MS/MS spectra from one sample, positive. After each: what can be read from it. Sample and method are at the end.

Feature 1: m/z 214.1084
168.1014 100 C9H14NO2+
169.1060 17
119.0347 10 C4H7O4+
185.9381 9
102.9759 8
81.0703 7 C6H9+
82.0672 7
84.9614 7
200.9978 6
166.9760 6
125.0790 6
195.0454 6
109.1003 5 C8H13+
136.9291 5
184.9723 5
99.0285 5
126.0485 5
151.9365 5
What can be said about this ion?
C10H16NO4+; most likely C10H15NO4 as [M+H]+. No structure assigned. Class: Carboxylic acids and derivatives. Confidence 0.83. RT = 2.5 min.
Candidates for C10H15NO4 [M+H]+, with the chance of each: kainic acid, C=C(C)C1CNC(C(=O)O)C1CC(=O)O 17%; none of these 83%

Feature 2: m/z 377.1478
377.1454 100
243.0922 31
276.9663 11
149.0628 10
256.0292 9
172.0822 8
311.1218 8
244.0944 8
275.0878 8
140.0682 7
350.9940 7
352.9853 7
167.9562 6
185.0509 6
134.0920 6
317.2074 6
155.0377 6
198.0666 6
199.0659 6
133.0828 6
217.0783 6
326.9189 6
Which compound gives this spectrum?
Ion formula probably C17H21N4O6+. RT = 2.3 min

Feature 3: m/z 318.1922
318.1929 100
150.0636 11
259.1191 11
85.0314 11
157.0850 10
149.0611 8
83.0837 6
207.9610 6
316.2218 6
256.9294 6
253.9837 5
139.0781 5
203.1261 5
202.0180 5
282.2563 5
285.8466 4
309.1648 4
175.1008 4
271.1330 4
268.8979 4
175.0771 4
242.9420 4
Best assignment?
Ion formula C15H28NO6+; adduct and structure open. This scan alone may not settle the call. RT = 2.1 min

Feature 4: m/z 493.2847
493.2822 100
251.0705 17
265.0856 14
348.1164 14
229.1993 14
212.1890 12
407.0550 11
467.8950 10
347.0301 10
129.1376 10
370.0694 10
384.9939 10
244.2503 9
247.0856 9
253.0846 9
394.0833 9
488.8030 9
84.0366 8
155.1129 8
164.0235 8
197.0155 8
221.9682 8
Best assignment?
Ion formula probably C28H37N4O4+. This scan alone may not settle the call. RT = 2.5 min

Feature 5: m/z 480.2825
480.2831 100 C23H38N5O6+ (precursor)
155.0817 77 C7H11N2O2+
365.2160 72 C18H29N4O4+
337.2325 18 C15H33N2O6+
127.0870 17 C6H11N2O+
366.2266 15
252.1370 15
253.1390 13 C9H21N2O6+
86.0949 10
337.2051 10 C20H25N4O+
211.1395 9 C6H19N4O4+
391.0355 9
183.1516 8
347.1421 8
326.2097 7
338.2564 7
337.1079 7
339.9244 7
424.2591 7 C20H34N5O5+
207.1102 7
367.8559 6
157.0930 6
Annotation?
Ion formula probably C23H38N5O6+. Confidence 0.54. RT = 2.5 min.
Candidates for C23H37N5O6 [M+H]+, with the chance of each: CCC(C)C(NC(=O)C1CCCN1C(=O)CNC(=O)C1CCCN1)C(=O)N1CCCC1C(=O)O 16%; none of these 84%

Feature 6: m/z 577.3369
213.1240 100 C10H17N2O3+
577.3380 74 C28H45N6O7+ (precursor)
169.0988 62
337.2235 33
365.2230 29 C23H29N2O2+
266.1481 18
266.1155 15
295.1902 14
554.5150 14
214.1320 13
138.0516 12
338.2165 12
153.1416 11
141.1008 11
407.0479 11
132.0860 10
195.1105 10
155.9917 10
391.2375 10 C25H31N2O2+
506.3054 10
293.0105 9
345.2009 9
What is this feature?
C28H45N6O7+; most likely C28H44N6O7 as [M+H]+. No structure assigned. Class: Polypeptides. This scan alone may not settle the call. Confidence 0.88. RT = 2.2 min.
Candidates for C28H44N6O7 [M+H]+, with the chance of each: CC(N)C(=O)N1CCCC1C(=O)N1CCCC1C(=O)NC(C(=O)N1CCCC1C(=O)N1CCCC1C(=O)O)C(C)C (in silico) 15%; none of these 85%

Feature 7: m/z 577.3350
577.3323 100 C28H45N6O7+ (precursor)
213.1232 61 C10H17N2O3+
365.2189 27 C18H29N4O4+
169.0992 17
141.1016 13 C7H13N2O+
214.1275 10
170.1033 10 C6H12N5O+
266.1566 9
409.2411 7 C15H33N6O7+
448.3700 6
266.1871 5 C14H24N3O2+
215.1291 5
337.2245 5
186.0735 5 C3H12N3O6+
202.9272 5
293.1591 5
369.1411 5 C15H21N4O7+
502.5798 5
538.9387 5
179.1149 4 C5H15N4O3+
397.0610 4
566.3524 4
Identity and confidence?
C28H45N6O7+; most likely C28H44N6O7 as [M+H]+. No structure assigned. Class: Polypeptides. This scan alone may not settle the call. Confidence 0.90. RT = 2.2 min.
Candidates for C28H44N6O7 [M+H]+, with the chance of each: CC(N)C(=O)N1CCCC1C(=O)N1CCCC1C(=O)NC(C(=O)N1CCCC1C(=O)N1CCCC1C(=O)O)C(C)C (in silico) 17%; none of these 83%

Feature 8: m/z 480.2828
365.2189 100 C18H29N4O4+
155.0832 50
480.2827 45 C23H38N5O6+ (precursor)
127.0840 27
337.2271 20 C22H29N2O+
337.1093 19
366.2255 19 C20H32NO5+
252.1351 18 C12H18N3O3+
280.2196 10
338.2263 9 C14H32N3O6+
183.1487 8 C10H19N2O+
289.9386 8
195.1565 7
406.1229 7
424.0195 7
456.7034 7
164.0767 7
251.0750 7
253.1442 7
334.2091 7 C13H28N5O5+
370.3508 7
344.9804 6
Identity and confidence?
Ion formula probably C23H38N5O6+. This scan alone may not settle the call. Confidence 0.77. RT = 2.5 min.
Candidates for C23H37N5O6 [M+H]+, with the chance of each: CCC(C)C(NC(=O)C1CCCN1C(=O)CNC(=O)C1CCCN1)C(=O)N1CCCC1C(=O)O 11%; none of these 89%

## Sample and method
Organism: Homo sapiens
Instrument: impact
Study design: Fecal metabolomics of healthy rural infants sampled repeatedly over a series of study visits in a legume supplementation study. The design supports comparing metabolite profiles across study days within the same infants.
Extract: ethanol-water (9:1)
Time: day 2
Method: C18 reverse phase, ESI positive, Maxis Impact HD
Clinical group: healthy
Material: feces
Study: Malawi Legume Study
Accession: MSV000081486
